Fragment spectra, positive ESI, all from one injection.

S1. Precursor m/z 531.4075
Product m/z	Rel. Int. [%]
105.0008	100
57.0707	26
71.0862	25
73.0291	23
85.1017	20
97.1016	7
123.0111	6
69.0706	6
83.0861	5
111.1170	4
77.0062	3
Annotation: [M+H]+ of C30H58O5S; probably CCCCCCCCCCCCOC(=O)CCSCCC(=O)OCCCCCCC(O)CCCCC or a near isomer. (p = 0.86). RT = 8.9 min.
Possible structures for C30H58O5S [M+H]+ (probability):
  Didodecyl 3,3'-sulphinylbispropionate, CCCCCCCCCCCCOC(=O)CC[S+]([O-])CCC(=O)OCCCCCCCCCCCC (0.30)
  CCCCCCCCCCCCOC(=O)CCSCCC(=O)OCCCCCCC(O)CCCCC (0.05)
  CCCCCCCCCCCCOC(=O)CCSCC(O)C(=O)OCCCCCCCCCCCC (0.04)
  CC(C)CCCCCCCCCOC(=O)CC[S+]([O-])CCC(=O)OCCCCCCCCCC(C)C (in silico) (0.03)
  CCCCCCCCCCCCOC(=O)CCSCCC(=O)OCCCCCCCCCCCCO (in silico) (0.03)
  other (0.55)
Fragment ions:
  57.0707 C4H9+
  69.0706 C5H9+
  71.0862 C5H11+
  73.0291 C3H5O2+
  83.0861 C6H11+
  85.1017 C6H13+
  97.1016 C7H13+
  105.0008 C3H5O2S+
  111.1170 C8H15+
  123.0111 C3H7O3S+

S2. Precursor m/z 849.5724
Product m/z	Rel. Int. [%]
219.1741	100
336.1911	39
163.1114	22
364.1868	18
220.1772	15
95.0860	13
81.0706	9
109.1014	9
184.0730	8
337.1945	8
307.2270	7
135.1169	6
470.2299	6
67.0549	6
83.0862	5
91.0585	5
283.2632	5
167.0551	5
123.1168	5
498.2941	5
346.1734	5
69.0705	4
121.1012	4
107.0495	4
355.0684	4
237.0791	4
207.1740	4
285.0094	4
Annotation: Ion formula probably C48H81O12+. (p = 0.67). RT = 8.9 min.
Fragment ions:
  67.0549 C5H7+
  69.0705 C5H9+
  81.0706 C6H9+
  83.0862 C6H11+
  95.0860 C7H11+
  107.0495 C7H7O+
  109.1014 C8H13+
  121.1012 C9H13+
  123.1168 C9H15+
  135.1169 C10H15+
  163.1114 C11H15O+
  167.0551 C5H11O6+
  207.1740 C14H23O+
  219.1741 C15H23O+
  283.2632 C18H35O2+
  285.0094 C7H9O12+
  307.2270 C19H31O3+

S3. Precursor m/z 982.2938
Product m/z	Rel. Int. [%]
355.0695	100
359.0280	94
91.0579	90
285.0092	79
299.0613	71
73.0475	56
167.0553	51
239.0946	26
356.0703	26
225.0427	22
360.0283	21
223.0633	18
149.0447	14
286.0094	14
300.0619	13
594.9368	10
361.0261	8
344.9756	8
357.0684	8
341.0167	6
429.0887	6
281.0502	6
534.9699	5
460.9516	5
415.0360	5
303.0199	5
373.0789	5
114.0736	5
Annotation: Reads as siloxane background ion. (p = 0.95). RT = 8.9 min

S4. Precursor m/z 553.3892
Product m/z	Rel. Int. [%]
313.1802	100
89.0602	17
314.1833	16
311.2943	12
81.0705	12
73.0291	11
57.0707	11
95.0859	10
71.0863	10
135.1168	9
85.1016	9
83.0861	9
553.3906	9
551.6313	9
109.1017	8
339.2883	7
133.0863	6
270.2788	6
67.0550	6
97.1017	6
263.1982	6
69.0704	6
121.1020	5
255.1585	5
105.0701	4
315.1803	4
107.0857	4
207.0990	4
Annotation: Ion formula probably C30H58NaO5S+. This ion alone may not settle the call. RT = 9.0 min

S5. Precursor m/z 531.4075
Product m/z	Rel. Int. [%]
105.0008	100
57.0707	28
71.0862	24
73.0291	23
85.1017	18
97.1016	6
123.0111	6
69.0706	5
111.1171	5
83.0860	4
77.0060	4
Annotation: [M+H]+ of C30H58O5S; probably CCCCCCCCCCCCOC(=O)CCSCCC(=O)OCCCCCCC(O)CCCCC or a near isomer. Class: Carboxylic acids and derivatives. (p = 0.87). RT = 9.0 min.
Possible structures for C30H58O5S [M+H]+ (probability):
  Didodecyl 3,3'-sulphinylbispropionate, CCCCCCCCCCCCOC(=O)CC[S+]([O-])CCC(=O)OCCCCCCCCCCCC (0.30)
  CCCCCCCCCCCCOC(=O)CCSCCC(=O)OCCCCCCC(O)CCCCC (0.05)
  CCCCCCCCCCCCOC(=O)CCSCC(O)C(=O)OCCCCCCCCCCCC (0.04)
  CC(C)CCCCCCCCCOC(=O)CC[S+]([O-])CCC(=O)OCCCCCCCCCC(C)C (in silico) (0.03)
  CCCCCCCCCCCCOC(=O)CCSCCC(=O)OCCCCCCCCCCCCO (in silico) (0.03)
  other (0.55)
Fragment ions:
  57.0707 C4H9+
  69.0706 C5H9+
  71.0862 C5H11+
  73.0291 C3H5O2+
  83.0860 C6H11+
  85.1017 C6H13+
  97.1016 C7H13+
  105.0008 C3H5O2S+
  111.1171 C8H15+
  123.0111 C3H7O3S+

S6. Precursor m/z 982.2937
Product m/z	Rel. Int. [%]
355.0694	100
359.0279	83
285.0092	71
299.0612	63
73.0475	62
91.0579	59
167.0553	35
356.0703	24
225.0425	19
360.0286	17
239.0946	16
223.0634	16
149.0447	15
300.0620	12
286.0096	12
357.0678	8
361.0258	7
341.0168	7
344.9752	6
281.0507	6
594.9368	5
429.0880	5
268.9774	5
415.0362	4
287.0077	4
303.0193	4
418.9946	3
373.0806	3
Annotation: Reads as siloxane background ion. (p = 0.95). RT = 9.0 min

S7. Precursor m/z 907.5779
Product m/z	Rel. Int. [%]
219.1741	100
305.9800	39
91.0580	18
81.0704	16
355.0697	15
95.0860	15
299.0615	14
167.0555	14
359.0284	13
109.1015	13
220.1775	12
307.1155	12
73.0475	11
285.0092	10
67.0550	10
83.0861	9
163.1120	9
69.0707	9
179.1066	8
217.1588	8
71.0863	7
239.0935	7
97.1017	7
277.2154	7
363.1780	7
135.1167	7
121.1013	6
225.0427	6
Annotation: Small ions: 163.1120 C11H15O+, 135.1167 C10H15+, 121.1013 C9H13+, 109.1015 C8H13+, 97.1017 C7H13+, 95.0860 C7H11+, 83.0861 C6H11+, 81.0704 C6H9+. Formula: undetermined. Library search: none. RT = 9.0 min

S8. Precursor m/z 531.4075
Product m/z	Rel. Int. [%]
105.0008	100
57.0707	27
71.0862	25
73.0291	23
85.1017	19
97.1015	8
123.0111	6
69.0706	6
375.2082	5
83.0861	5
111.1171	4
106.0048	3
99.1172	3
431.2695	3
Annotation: [M+H]+ of C30H58O5S; probably CCCCCCCCCCCCOC(=O)CCSCCC(=O)OCCCCCCC(O)CCCCC or a near isomer. (p = 0.86). RT = 9.0 min.
Possible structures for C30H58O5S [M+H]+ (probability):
  Didodecyl 3,3'-sulphinylbispropionate, CCCCCCCCCCCCOC(=O)CC[S+]([O-])CCC(=O)OCCCCCCCCCCCC (0.30)
  CCCCCCCCCCCCOC(=O)CCSCCC(=O)OCCCCCCC(O)CCCCC (0.05)
  CCCCCCCCCCCCOC(=O)CCSCC(O)C(=O)OCCCCCCCCCCCC (0.04)
  CC(C)CCCCCCCCCOC(=O)CC[S+]([O-])CCC(=O)OCCCCCCCCCC(C)C (in silico) (0.03)
  CCCCCCCCCCCCOC(=O)CCSCCC(=O)OCCCCCCCCCCCCO (in silico) (0.03)
  other (0.55)
Fragment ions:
  57.0707 C4H9+
  69.0706 C5H9+
  71.0862 C5H11+
  73.0291 C3H5O2+
  83.0861 C6H11+
  85.1017 C6H13+
  97.1015 C7H13+
  105.0008 C3H5O2S+
  111.1171 C8H15+
  123.0111 C3H7O3S+

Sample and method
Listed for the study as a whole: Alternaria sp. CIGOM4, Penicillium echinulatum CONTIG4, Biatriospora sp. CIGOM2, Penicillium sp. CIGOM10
Instrument: Q Exactive Plus
This injection: extract: methanol-chloroform 1:1, defatted with hexane; material: fungal solid rice culture extract
Title: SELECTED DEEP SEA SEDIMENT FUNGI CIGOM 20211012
Tags: marine fungi, deep-sea sediments, metabolomics
Repository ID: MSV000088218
